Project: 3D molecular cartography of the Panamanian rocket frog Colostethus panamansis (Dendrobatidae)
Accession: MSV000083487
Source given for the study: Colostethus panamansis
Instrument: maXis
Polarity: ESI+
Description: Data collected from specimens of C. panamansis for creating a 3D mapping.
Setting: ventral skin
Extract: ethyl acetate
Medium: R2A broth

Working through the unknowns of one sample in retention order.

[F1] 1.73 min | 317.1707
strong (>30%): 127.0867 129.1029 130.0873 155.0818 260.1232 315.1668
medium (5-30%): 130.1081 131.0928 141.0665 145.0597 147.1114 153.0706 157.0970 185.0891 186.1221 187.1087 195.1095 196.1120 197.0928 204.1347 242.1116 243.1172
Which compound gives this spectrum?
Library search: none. No confident formula. Low-mass fragments fit 147.1114 C6H15N2O2+.

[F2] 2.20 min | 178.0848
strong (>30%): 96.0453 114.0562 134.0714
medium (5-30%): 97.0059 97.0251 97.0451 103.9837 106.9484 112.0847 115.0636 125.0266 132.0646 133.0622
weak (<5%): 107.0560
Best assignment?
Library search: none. Candidate ion formulas, none certain: C10H12NO2+, score 0.53. The first would be C10H11NO2 as [M+H]+. Under C10H12NO2+: fragments: 114.0562 C5H8NO2+, 96.0453 C5H6NO+.

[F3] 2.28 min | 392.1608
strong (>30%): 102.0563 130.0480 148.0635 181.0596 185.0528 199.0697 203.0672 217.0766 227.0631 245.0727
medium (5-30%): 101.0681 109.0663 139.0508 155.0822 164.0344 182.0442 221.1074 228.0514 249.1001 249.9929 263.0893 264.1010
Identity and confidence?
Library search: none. No confident formula. Low-mass fragments fit 102.0563 C4H8NO2+.

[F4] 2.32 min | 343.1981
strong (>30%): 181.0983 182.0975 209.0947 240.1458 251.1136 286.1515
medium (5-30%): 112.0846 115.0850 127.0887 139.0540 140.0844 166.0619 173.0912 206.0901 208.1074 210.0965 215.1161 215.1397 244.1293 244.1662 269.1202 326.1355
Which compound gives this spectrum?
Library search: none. No confident formula. Low-mass fragments fit 115.0850 C5H11N2O+.

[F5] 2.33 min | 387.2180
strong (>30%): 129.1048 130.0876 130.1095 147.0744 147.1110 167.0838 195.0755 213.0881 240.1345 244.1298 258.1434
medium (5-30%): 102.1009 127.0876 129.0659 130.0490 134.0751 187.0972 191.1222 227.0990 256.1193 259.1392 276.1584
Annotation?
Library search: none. No confident formula. Low-mass fragments fit 147.1110 C6H15N2O2+, 102.1009 C4H12N3+.

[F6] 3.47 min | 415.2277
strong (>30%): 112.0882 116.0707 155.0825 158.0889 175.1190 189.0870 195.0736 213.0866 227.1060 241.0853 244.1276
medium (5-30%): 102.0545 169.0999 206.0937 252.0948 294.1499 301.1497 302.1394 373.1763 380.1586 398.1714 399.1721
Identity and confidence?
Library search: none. No confident formula. Low-mass fragments fit 116.0707 C5H10NO2+, 102.0545 C4H8NO2+.

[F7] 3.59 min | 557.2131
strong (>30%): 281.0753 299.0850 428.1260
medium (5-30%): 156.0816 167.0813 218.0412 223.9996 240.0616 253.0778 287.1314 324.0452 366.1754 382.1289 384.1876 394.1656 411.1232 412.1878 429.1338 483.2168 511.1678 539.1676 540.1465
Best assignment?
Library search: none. No confident formula. Precursor loses C2H6O to 511.1678, C2H2O3 to 483.2168.

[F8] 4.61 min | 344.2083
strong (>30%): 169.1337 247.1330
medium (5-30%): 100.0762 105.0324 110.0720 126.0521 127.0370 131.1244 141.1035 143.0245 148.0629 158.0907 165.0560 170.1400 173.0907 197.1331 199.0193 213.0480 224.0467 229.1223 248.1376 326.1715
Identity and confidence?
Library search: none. No confident formula.

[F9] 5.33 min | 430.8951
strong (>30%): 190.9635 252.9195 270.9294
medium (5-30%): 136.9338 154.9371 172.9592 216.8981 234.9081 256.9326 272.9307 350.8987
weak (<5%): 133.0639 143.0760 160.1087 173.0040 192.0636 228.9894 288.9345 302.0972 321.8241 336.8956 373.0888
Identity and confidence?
Likely inorganic or metal-containing ion. (p = 0.80)

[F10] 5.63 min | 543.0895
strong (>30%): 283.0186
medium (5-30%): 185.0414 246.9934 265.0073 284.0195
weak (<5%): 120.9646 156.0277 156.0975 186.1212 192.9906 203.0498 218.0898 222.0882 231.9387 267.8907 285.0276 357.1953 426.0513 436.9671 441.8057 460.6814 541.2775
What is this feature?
Ion formula probably C20H25NaO14P+. (p = 0.59).
Peak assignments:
185.0414 C6H10NaO5+

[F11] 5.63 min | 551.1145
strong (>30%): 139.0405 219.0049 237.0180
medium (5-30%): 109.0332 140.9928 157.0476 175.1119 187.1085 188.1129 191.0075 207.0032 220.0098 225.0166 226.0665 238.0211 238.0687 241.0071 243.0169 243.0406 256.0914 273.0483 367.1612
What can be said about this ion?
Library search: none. Candidate ion formulas, none certain: C15H29N4O14P2+, score 0.09.

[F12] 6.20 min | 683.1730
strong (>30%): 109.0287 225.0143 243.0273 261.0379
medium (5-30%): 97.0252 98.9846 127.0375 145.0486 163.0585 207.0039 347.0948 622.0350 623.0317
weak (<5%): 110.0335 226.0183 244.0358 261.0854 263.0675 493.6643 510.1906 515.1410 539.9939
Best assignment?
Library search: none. Candidate ion formulas, none certain: C35H32NaO13+, score 0.10.

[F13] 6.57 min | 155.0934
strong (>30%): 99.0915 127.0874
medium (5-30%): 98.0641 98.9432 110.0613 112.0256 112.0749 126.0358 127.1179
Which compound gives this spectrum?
Ion C6H11N4O+, likely [M+H]+ of C6H10N4O; structure open.

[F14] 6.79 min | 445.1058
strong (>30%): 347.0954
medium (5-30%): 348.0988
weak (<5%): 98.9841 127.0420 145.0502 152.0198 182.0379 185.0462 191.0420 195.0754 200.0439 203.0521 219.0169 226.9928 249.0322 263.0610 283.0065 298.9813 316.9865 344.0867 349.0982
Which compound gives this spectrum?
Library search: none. Candidate ion formulas, none certain: C17H21N2O12+, score 0.09.

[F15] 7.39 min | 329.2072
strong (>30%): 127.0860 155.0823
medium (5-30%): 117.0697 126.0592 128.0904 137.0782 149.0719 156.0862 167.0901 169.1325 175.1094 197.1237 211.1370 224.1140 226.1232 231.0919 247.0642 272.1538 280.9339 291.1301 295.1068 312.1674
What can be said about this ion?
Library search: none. Candidate ion formulas, none certain: C16H29N2O5+, score 0.28.

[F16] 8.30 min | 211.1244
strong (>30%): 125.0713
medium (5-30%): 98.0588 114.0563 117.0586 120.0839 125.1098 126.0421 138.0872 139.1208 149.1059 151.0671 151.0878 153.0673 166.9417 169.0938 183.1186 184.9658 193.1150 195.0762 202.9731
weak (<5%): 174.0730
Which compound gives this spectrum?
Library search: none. No confident formula. Precursor loses H2O to 193.1150.

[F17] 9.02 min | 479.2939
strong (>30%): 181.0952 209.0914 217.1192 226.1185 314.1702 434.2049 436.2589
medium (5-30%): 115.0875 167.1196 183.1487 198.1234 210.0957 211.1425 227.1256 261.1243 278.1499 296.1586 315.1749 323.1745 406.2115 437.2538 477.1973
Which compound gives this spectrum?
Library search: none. No confident formula. Low-mass fragments fit 167.1196 C9H15N2O+, 115.0875 C5H11N2O+.

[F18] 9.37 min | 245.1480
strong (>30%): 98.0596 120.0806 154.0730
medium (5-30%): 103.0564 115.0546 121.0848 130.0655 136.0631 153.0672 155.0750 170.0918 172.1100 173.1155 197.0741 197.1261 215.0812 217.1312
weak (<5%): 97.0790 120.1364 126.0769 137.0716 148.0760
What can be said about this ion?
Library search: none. Candidate ion formulas, none certain: C11H21N2O4+, score 0.15.

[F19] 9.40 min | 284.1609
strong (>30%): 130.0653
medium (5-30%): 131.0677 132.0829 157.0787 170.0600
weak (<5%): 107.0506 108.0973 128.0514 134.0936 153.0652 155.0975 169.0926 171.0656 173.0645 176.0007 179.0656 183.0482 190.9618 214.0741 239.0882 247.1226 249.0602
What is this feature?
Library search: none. Candidate ion formulas, none certain: C13H22N3O4+, score 0.10.

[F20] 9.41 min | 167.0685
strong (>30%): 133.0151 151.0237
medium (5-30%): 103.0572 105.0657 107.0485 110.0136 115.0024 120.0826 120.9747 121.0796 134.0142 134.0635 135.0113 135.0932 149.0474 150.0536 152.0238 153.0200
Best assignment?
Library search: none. No confident formula. Precursor loses C2H4O2 to 107.0485.

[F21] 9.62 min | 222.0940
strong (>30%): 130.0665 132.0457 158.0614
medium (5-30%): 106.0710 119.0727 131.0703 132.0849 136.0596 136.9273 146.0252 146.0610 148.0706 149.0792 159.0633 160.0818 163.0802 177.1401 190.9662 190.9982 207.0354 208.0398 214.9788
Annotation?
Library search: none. Candidate ion formulas, none certain: C15H12NO+, score 0.37; C12H16NOS+, score 0.23.

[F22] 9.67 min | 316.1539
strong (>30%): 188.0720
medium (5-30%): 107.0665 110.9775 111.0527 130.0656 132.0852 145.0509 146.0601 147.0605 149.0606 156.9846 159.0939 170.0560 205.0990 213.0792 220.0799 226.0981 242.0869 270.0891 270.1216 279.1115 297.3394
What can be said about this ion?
Ion formula probably C18H22NO4+. (p = 0.73).
Peak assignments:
205.0990 C16H13+
188.0720 C11H10NO2+
149.0606 C9H9O2+
146.0601 C9H8NO+
145.0509 C6H9O4+
130.0656 C9H8N+
